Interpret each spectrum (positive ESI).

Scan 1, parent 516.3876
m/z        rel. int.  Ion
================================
119.082    5
121.064    11         C8H9O+
133.081    5
261.218    4          C18H29O+
269.167    6
271.146    14
277.211    6
287.228    4
291.230    21
292.236    6
297.172    7
305.245    23
315.185    8
335.260    14
349.267    5
355.204    14
359.202    100        C18H31O7+
360.209    17
361.215    6
373.223    8          C19H33O7+
433.149    29
463.287    5
499.360    68         C28H51O7+ (loss of NH3)
500.357    18         C27H50NO7+ (loss of CH4)
501.352    5
516.384    16         precursor
Assignment: C28H54NO7+; most likely C28H50O7 as [M+NH4]+. No structure assigned. Estimated probability 0.80. It comes off at 1605 s.
Chance of each structure for C28H50O7 [M+NH4]+: CCCCCCCCCCc1ccc(OCCOCCOCCOCCOCCOCCO)cc1 18%; none of these 82%

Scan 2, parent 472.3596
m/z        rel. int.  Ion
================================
91.051     4
105.067    7
107.076    5
119.079    6
121.065    16         C8H9O+
133.084    8
271.149    8
287.235    5
291.228    74
292.230    15
305.244    15
306.250    4
311.184    14
315.178    100        C16H27O6+
316.182    18
329.193    25         C17H29O6+
330.191    4          C16H28NO6+
437.271    5
455.332    42         C26H47O6+ (loss of NH3)
456.340    12
Assignment: C26H50NO6+; most likely C26H46O6 as [M+NH4]+. No structure assigned. Estimated probability 0.77. It comes off at 1625 s.

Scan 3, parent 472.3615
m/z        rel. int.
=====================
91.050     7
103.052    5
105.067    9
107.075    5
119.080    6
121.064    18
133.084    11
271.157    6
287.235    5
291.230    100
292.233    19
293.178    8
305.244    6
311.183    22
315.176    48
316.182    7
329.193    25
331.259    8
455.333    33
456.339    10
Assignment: C26H50NO6+; most likely C26H46O6 as [M+NH4]+. No structure assigned. Much of the strong signal is not assigned to this ion. It comes off at 1628 s.

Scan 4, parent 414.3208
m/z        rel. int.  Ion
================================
103.052    5          C8H7+
121.063    23         C8H9O+
133.084    10
271.153    100        C14H23O5+
272.155    13
291.229    9
397.290    8          C23H41O5+ (loss of NH3)
Assignment: Tentatively CCCCCCC(C)(C)c1ccc(OCCOCCOCCOCCO)cc1 or a related isomer (C23H40O5, [M+NH4]+). Estimated probability 0.51. It comes off at 1562 s.
Chance of each structure for C23H40O5 [M+NH4]+: CCCCCCC(C)(C)c1ccc(OCCOCCOCCOCCO)cc1 41%; none of these 59%

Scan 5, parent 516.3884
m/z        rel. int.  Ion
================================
107.048    4          C7H7O+
118.076    4
121.065    13         C8H9O+
269.169    7
291.230    24
305.243    20
306.245    5
315.176    8          C16H27O6+
335.255    14
349.267    6
355.220    8
359.206    100        C18H31O7+
360.205    21
373.220    5          C19H33O7+
433.139    10
499.363    64         C28H51O7+ (loss of NH3)
500.365    16
501.368    4
Assignment: C28H54NO7+; most likely C28H50O7 as [M+NH4]+. No structure assigned. Estimated probability 0.79. It comes off at 1602 s.
Chance of each structure for C28H50O7 [M+NH4]+: CCCCCCCCCCc1ccc(OCCOCCOCCOCCOCCOCCO)cc1 18%; none of these 82%

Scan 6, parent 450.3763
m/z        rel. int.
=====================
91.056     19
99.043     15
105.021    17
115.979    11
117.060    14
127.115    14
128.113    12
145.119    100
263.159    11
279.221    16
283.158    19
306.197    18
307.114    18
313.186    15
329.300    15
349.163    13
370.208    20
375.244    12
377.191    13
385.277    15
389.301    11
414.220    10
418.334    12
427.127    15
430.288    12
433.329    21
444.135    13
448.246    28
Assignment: Tentative composition C24H52NO6+. This scan alone may not settle the call. Much of the strong signal is not assigned to this ion. It comes off at 1620 s.

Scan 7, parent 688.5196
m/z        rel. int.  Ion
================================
133.085    6          C6H13O3+
301.269    6          C18H37O3+
309.186    2
503.305    6          C22H47O12+
671.488    45         C34H71O12+ (loss of NH3)
672.495    18
673.498    4
675.467    7
688.516    100        precursor
Assignment: C34H74NO12+; most likely C34H70O12 as [M+NH4]+. No structure assigned. Estimated probability 0.79. It comes off at 1607 s.
Chance of each structure for C34H70O12 [M+NH4]+: CCCCCCCCCCCCOCCOCCOCCOCCOCCOCCOCCOCCOCCOCCOCCO 49%; none of these 51%

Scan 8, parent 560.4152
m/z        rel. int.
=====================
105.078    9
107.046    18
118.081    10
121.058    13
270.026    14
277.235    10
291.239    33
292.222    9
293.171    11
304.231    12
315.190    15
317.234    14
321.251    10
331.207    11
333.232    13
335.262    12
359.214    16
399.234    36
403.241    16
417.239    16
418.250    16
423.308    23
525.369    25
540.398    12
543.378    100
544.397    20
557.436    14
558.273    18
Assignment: Ion formula C30H58NO8+; adduct and structure open. This scan alone may not settle the call. It comes off at 1592 s.

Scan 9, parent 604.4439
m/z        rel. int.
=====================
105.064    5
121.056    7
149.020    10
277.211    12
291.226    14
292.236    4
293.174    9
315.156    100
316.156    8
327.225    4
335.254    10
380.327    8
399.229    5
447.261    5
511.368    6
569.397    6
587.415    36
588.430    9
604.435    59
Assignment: Precursor loses NH3 to 587.415. Low-mass fragments fit 105.064 C3H9N2O2+. It comes off at 1587 s.

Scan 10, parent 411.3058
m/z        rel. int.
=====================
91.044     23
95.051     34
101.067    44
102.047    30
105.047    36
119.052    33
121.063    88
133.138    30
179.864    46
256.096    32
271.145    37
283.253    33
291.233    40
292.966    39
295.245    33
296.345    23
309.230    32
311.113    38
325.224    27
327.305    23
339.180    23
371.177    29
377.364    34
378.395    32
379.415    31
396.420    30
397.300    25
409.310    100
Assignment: Low-mass fragments fit 95.051 C6H7O+. It comes off at 1612 s.

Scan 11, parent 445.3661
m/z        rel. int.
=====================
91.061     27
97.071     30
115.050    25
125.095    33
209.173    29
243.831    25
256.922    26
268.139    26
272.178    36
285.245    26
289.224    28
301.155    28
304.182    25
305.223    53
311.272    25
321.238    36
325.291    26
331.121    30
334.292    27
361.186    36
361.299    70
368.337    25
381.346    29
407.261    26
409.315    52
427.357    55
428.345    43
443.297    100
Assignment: Precursor loses H2O to 427.357, CH2O2 + H2O to 381.346. It comes off at 1596 s.

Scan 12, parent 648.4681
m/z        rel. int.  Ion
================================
105.066    3
121.069    3
130.037    3
131.069    2          C6H11O3+
133.079    3
135.079    3          C9H11O+
147.074    3
261.218    4          C18H29O+
277.215    3          C18H29O2+
279.158    2          C16H23O4+
291.235    6
292.230    2
305.242    7
306.246    2
315.146    3
321.237    8          C20H33O3+
349.272    6          C22H37O3+
350.262    3
491.284    7          C24H43O10+
492.279    5          C23H42NO10+
555.387    8          C31H55O8+ (loss of C3H11NO2)
556.385    2
573.406    3
631.439    50         C34H63O10+ (loss of NH3)
632.440    28         C33H62NO10+ (loss of CH4)
633.446    6
646.476    4
648.463    100        precursor
Assignment: Tentative composition C34H66NO10+. This scan alone may not settle the call. Estimated probability 0.86. It comes off at 1583 s.

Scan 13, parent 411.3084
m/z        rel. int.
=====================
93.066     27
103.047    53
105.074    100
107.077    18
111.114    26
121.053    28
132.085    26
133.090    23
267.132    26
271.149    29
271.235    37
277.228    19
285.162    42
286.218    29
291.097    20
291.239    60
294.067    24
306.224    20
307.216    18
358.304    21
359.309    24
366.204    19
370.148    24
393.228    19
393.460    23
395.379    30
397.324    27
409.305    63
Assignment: Tentative composition C24H43O5+. This ion alone may not settle the call. Much of the strong signal is not assigned to this ion. It comes off at 1634 s.

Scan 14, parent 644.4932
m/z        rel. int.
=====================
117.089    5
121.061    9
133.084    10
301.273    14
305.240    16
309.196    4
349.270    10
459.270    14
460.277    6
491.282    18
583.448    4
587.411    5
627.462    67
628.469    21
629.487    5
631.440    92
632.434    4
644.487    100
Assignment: Tentative composition C32H70NO11+. This scan alone may not settle the call. It comes off at 1610 s.

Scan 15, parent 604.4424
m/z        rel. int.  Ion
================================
119.079    7
121.061    14
135.083    5
261.211    5
273.218    6          C19H29O+
277.214    8          C18H29O2+
291.230    17         C19H31O2+
297.157    5
305.245    21         C20H33O2+
313.192    7          C24H25+
315.159    19         C19H23O4+
317.246    5          C21H33O2+
321.238    5          C20H33O3+
331.253    7
335.259    5
349.269    12
380.325    6
399.234    5
443.251    8
447.263    20
448.255    6          C21H38NO9+
511.348    14
512.364    6
529.361    7
587.412    95         C32H59O9+ (loss of NH3)
588.412    38
589.415    7
604.439    100        precursor
Assignment: Tentative composition C32H62NO9+. Estimated probability 0.61. It comes off at 1589 s.

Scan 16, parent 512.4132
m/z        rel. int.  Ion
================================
133.084    25         C6H13O3+
283.171    8          C12H27O7+
301.271    20
302.281    5
327.200    53         C14H31O8+
328.201    6
407.337    7          C22H47O6+
451.359    9          C24H51O7+ (loss of C2H7NO)
495.388    100        C26H55O8+ (loss of NH3)
496.394    27
512.414    10         precursor
Assignment: Tentatively Dodecylheptaglycol, CCCCCCCCCCCCOCCOCCOCCOCCOCCOCCOCCO or a related isomer (C26H54O8, [M+NH4]+). Class: Organooxygen compounds. Estimated probability 0.60. It comes off at 1634 s.
Chance of each structure for C26H54O8 [M+NH4]+: Dodecylheptaglycol, CCCCCCCCCCCCOCCOCCOCCOCCOCCOCCOCCO 60%; none of these 40%

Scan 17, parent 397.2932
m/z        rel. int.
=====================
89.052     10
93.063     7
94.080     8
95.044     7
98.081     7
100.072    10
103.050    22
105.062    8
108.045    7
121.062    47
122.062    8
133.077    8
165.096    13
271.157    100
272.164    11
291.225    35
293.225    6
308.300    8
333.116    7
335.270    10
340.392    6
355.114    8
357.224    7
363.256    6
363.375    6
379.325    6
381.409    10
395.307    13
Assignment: Tentative composition C23H41O5+. This ion alone may not settle the call. Much of the strong signal is not assigned to this ion. It comes off at 1561 s.

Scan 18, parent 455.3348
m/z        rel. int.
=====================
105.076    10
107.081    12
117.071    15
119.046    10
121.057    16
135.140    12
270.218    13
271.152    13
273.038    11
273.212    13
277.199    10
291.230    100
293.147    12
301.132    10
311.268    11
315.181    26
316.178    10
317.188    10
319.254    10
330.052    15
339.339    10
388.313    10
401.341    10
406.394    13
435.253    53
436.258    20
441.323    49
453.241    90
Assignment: Tentative composition C26H47O6+. This ion alone may not settle the call. It comes off at 1629 s.

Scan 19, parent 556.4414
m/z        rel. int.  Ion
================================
133.086    11         C6H13O3+
283.171    8
301.271    25         C18H37O3+
327.198    6          C14H31O8+
371.225    34         C16H35O9+
372.226    6
451.359    6          C24H51O7+
495.384    5          C26H55O8+ (loss of C2H7NO)
539.413    100        C28H59O9+ (loss of NH3)
540.417    28
541.417    5
556.438    35         precursor
Assignment: Tentatively Octaethylene glycol monododecyl ether, CCCCCCCCCCCCOCCOCCOCCOCCOCCOCCOCCOCCO or a related isomer (C28H58O9, [M+NH4]+). Class: Organooxygen compounds. Estimated probability 0.69. It comes off at 1628 s.
Chance of each structure for C28H58O9 [M+NH4]+: Octaethylene glycol monododecyl ether, CCCCCCCCCCCCOCCOCCOCCOCCOCCOCCOCCOCCO 69%; none of these 31%

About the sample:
Sample origin: Bacteria (unidentified marine isolate)
Instrument: micrOTOF-Q II
Study design: Marine bacteria isolates were grown in A1 liquid medium and extracted with ethyl acetate for molecular networking. Isolates are annotated with insecticidal and cytotoxic activity and origin.
This injection: method: C18 reverse phase, ESI positive, micrOTOF-Q II; material: bacterial culture extract; extract: ethyl acetate; medium: A1 liquid medium; insecticidal activity class: C
Data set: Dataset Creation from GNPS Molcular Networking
